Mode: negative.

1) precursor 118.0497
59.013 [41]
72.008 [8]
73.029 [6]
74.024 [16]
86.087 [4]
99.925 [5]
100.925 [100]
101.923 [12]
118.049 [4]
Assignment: Likely formula C4H9NO3 ([M-H]-, ion C4H8NO3-).

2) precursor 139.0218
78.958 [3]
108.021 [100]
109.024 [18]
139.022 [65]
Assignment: The ion is C6H4NO3-. The selected precursor is its M+1 isotope peak.

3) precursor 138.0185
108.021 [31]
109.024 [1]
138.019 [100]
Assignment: Likely formula C6H5NO3 ([M-H]-, ion C6H4NO3-).

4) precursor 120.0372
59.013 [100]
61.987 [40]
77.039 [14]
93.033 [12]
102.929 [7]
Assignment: Tentative composition C4H7O4-. The selected precursor is its M+1 isotope peak. (p = 0.65).

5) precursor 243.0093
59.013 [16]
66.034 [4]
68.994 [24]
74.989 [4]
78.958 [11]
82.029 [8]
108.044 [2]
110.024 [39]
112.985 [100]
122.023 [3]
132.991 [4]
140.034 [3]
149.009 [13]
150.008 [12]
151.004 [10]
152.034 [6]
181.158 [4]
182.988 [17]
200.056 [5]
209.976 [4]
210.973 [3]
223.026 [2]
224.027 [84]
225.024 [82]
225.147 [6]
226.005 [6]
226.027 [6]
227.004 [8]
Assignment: Tentative composition C5H5F6O4-. Another ion of the same compound would help confirm this. Some main peaks are unassigned, so the spectrum may be mixed.

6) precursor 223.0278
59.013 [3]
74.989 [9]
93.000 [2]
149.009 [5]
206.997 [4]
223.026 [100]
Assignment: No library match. Formula candidates: C8H7N4O2S-, score 0.81. Top candidate: [M-H]- of C8H8N4O2S. Assuming C8H7N4O2S-: peaks explained: 74.989 C2H3OS-, 59.013 C2H3O2-.

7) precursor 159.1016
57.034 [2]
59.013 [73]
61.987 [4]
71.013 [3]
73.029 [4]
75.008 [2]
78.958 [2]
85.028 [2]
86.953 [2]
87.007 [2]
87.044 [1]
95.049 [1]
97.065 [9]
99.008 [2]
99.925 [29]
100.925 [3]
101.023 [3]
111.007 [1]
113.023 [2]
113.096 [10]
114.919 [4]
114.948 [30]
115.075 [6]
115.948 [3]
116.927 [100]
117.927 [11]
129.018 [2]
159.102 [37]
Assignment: The ion is C8H15O3-. Some main peaks are unassigned, so the spectrum may be mixed.

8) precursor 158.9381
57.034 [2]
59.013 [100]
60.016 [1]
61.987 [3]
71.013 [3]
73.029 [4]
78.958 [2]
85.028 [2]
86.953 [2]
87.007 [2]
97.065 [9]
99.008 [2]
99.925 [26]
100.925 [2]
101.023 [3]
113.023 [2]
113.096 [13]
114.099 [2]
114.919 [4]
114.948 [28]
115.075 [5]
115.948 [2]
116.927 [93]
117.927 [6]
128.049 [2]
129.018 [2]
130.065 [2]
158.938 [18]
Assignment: Probably not a sample metabolite as such: iron adduct ion, FeC3H3O4-. (p = 0.95).

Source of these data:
Study organism: Rattus norvegicus
Mass spectrometer: Thermo Q Exactive HF-X Orbitrap
Method: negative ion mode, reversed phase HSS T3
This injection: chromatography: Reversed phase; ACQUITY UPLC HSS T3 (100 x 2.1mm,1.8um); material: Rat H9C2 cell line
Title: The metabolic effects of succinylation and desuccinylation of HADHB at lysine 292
